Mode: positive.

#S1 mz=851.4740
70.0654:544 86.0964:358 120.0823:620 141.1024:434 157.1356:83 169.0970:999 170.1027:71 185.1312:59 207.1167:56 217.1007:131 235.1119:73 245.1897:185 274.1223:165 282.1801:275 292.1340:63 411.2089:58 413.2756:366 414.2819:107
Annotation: Fragments with one fitting formula: 86.0964 C5H12N+, 70.0654 C4H8N+. Commonly read as 86.0964 (leucine or isoleucine immonium), 70.0654 (proline immonium), though other structures fit. Eluted at 210 s.

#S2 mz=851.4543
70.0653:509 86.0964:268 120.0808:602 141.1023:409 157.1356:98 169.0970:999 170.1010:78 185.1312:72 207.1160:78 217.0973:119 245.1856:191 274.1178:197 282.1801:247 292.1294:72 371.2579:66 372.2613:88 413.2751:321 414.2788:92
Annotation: Fragments with one fitting formula: 120.0808 C8H10N+, 86.0964 C5H12N+, 70.0653 C4H8N+. Commonly read as 120.0808 (phenylalanine immonium), 86.0964 (leucine or isoleucine immonium), 70.0653 (proline immonium), though other structures fit. Eluted at 209 s.

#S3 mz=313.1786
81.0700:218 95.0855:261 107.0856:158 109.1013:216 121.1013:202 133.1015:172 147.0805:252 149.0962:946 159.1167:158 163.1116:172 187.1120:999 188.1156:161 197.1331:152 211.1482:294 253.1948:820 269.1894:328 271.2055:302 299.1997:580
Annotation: Tentative composition C18H26NaO3+. Another ion of the same compound would help confirm this. Eluted at 307 s.
Annotated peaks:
  m/z 81.0700 C6H9+
  m/z 95.0855 C7H11+
  m/z 107.0856 C8H11+
  m/z 109.1013 C8H13+
  m/z 121.1013 C9H13+
  m/z 133.1015 C10H13+
  m/z 147.0805 C10H11O+
  m/z 149.0962 C10H13O+
  m/z 159.1167 C12H15+
  m/z 163.1116 C11H15O+
  m/z 187.1120 C13H15O+
  m/z 197.1331 C15H17+
  m/z 211.1482 C16H19+
  m/z 269.1894 C17H26NaO+ (CO2 lost)

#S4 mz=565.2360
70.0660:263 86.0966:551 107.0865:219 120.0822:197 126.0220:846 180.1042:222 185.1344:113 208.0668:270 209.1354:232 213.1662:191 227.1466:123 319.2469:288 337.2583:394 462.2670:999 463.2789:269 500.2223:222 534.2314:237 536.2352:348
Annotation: Fragments with one fitting formula: 107.0865 C8H11+, 86.0966 C5H12N+, 70.0660 C4H8N+. Commonly read as 86.0966 (leucine or isoleucine immonium), 70.0660 (proline immonium), though other structures fit. Eluted at 181 s.

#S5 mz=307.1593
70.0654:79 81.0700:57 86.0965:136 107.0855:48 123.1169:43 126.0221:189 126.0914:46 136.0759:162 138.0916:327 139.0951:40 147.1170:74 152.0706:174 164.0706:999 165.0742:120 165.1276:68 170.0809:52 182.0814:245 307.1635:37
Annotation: Fragments with one fitting formula: 147.1170 C11H15+, 86.0965 C5H12N+, 81.0700 C6H9+, 70.0654 C4H8N+. Formula candidates: C11H23N4O6+, score 0.35. Eluted at 152 s.

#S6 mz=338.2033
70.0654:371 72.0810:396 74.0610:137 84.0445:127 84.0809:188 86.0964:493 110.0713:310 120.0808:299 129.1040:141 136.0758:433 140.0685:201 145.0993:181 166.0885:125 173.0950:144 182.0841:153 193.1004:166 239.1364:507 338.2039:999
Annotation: Tentative composition C15H29N3NaO4+. Eluted at 101 s.
Annotated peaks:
  m/z 70.0654 C4H8N+
  m/z 72.0810 C4H10N+
  m/z 74.0610 C3H8NO+
  m/z 84.0445 C4H6NO+
  m/z 84.0809 C5H10N+
  m/z 86.0964 C5H12N+
  m/z 110.0713 C5H8N3+
  m/z 120.0808 C8H10N+
  m/z 136.0758 C8H10NO+
  m/z 140.0685 C5H11NNaO2+
  m/z 239.1364 C10H20N2NaO3+ (C5H9NO lost)
  m/z 338.2039 precursor
Ranked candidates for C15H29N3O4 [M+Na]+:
  39% CC(C)C(N)C(=O)NC(C(=O)NC(C(=O)O)C(C)C)C(C)C
  61% not listed

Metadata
Organism or sample type: Mus musculus
MS platform: Q-Exactive
Preparation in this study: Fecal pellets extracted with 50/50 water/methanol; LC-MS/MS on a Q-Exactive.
Sample metadata: setting: In chamber; latitude and longitude as deposited: 32.84 N, 117.26 W; material: feces; dose: 8 weeks; medium: high-fat diet; extract: 50/50 water/methanol; genotype: LDLR knockout; treatment: intermittent hypoxia (IHH); time: collection 5; cage: 2
Study: Mouse Fecal Metabolites
Keywords: Mouse, Fecal, Feces
